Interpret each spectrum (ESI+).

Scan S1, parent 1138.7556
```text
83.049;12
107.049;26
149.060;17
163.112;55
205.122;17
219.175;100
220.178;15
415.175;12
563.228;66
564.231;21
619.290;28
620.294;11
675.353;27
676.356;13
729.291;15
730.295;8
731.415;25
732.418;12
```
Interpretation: Best ion formula, uncertain: C69H104NO12+. (p = 0.55). Retention 6.3 min.
Fragment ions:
  731.415 C44H59O9+
  729.291 C41H45O12+
  675.353 C40H51O9+
  415.175 C23H27O7+
  219.175 C15H23O+
  205.122 C13H17O2+
  163.112 C11H15O+
  149.060 C9H9O2+
  107.049 C7H7O+
  83.049 C5H7O+
Possible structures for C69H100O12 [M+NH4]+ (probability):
  CC(C)(C)c1cc(CCC(=O)OC(OC(=O)CCc2cc(C(C)(C)C)c(O)c(C(C)(C)C)c2)(OC(=O)CCc2cc(C(C)(C)C)c(O)c(C(C)(C)C)c2)OC(=O)CCc2cc(C(C)(C)C)c(O)c(C(C)(C)C)c2)cc(C(C)(C)C)c1O (11%)
  CC(C)(C)c1cc(CCC(=O)OCC(COC(=O)CCc2cc(C(C)(C)C)c(O)c(C(C)(C)C)c2)(COC(=O)CCc2cc(C(C)(C)C)c(O)c(C(C)(C)C)c2)COC(=O)CCc2cc(C(C)(C)C)c(O)c(C(C)(C)C)c2)ccc1O (9%)
  something else (80%)

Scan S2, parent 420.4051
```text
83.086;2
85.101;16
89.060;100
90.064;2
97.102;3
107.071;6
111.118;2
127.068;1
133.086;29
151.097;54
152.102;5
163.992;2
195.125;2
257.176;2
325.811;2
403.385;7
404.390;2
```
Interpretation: [M+NH4]+ of C24H50O4; a weak lead is 2-[2-(2-octadecoxyethoxy)ethoxy]ethanol, CCCCCCCCCCCCCCCCCCOCCOCCOCCO or something close to it. (p = 0.66). Retention 6.3 min.
Fragment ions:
  151.097 C6H15O4+
  107.071 C4H11O3+
  85.101 C6H13+
Possible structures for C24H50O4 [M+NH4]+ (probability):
  2-[2-(2-octadecoxyethoxy)ethoxy]ethanol, CCCCCCCCCCCCCCCCCCOCCOCCOCCO (66%)
  CC(C)CCCCCCCCCCCCCCCOCCOCCOCCO (in silico) (3%)
  something else (31%)

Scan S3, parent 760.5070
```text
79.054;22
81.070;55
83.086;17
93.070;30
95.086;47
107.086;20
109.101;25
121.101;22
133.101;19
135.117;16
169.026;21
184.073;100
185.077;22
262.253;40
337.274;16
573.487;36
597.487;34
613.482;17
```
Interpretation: Low-mass fragments fit 135.117 C10H15+, 133.101 C10H13+, 121.101 C9H13+, 109.101 C8H13+, 107.086 C8H11+, 95.086 C7H11+, 93.070 C7H9+, 83.086 C6H11+, 81.070 C6H9+, 79.054 C6H7+. No confident formula. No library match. Retention 6.3 min.

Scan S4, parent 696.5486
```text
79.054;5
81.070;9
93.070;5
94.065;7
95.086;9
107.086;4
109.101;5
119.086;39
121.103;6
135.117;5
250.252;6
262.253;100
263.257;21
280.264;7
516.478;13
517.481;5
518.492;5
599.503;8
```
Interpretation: Low-mass fragments fit 135.117 C10H15+, 119.086 C9H11+, 95.086 C7H11+, 94.065 C6H8N+, 93.070 C7H9+, 81.070 C6H9+. No confident formula. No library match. Retention 6.3 min.

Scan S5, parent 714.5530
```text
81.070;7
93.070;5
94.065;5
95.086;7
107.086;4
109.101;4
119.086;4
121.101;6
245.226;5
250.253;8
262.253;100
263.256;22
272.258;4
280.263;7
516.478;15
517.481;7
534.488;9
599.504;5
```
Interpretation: A weak lead: HexCer 34:2;O3, C40H75NO9, [M+H]+. (p = 0.51). Retention 6.3 min.
Fragment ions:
  599.504 C39H67O4+
  534.488 C34H64NO3+
  516.478 C34H62NO2+
  280.263 C18H34NO+
  272.258 C16H34NO2+
  262.253 C18H32N+
  250.253 C17H32N+
  245.226 C18H29+
  121.101 C9H13+
  109.101 C8H13+
  107.086 C8H11+
  95.086 C7H11+
  94.065 C6H8N+
  93.070 C7H9+
  81.070 C6H9+

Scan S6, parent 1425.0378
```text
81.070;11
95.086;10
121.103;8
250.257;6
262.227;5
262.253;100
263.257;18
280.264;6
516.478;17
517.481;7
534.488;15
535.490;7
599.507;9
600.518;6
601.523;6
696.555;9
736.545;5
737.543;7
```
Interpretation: Low-mass fragments fit 95.086 C7H11+, 81.070 C6H9+. No confident formula. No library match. Retention 6.3 min.

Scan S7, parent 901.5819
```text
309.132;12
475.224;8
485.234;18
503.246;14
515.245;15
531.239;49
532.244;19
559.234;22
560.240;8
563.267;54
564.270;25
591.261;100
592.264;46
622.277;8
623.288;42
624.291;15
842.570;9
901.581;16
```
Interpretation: C56H77N4O6+; most likely C56H76N4O6 as [M+H]+. No structure assigned. (p = 0.74). Retention 6.4 min.
Fragment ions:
  901.581 C56H77N4O6+ precursor
  623.288 C36H39N4O6+
  591.261 C35H35N4O5+
  563.267 C34H35N4O4+
  559.234 C34H31N4O4+
  531.239 C33H31N4O3+
  475.224 C28H31N2O5+
  309.132 C16H21O6+
Possible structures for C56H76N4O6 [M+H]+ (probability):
  C=CC1=C(C)C2=NC1=CC1=NC(=CC3=C(C)C4=C(O)C(OC)(C(=O)OC)C(=C5NC(=C2)C(C)C5CCC(=O)OCC=C(C)CCCC(C)CCCC(C)CCCC(C)C)C4=N3)C(CC)=C1C (19%)
  something else (81%)

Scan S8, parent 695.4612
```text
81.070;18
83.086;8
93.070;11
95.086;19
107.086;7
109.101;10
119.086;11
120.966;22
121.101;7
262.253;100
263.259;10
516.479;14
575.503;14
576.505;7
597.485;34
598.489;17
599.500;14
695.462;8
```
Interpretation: Best ion formula, uncertain: C37H69NaO8P+. Retention 6.4 min.

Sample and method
Source: Zea mays
MS platform: Q-Exactive
Preparation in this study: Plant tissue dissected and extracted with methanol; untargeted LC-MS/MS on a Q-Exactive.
Extract: methanol
Treatment: untreated control
Material: corn plant tissue
Study: Corn-Bacillus Interaction V
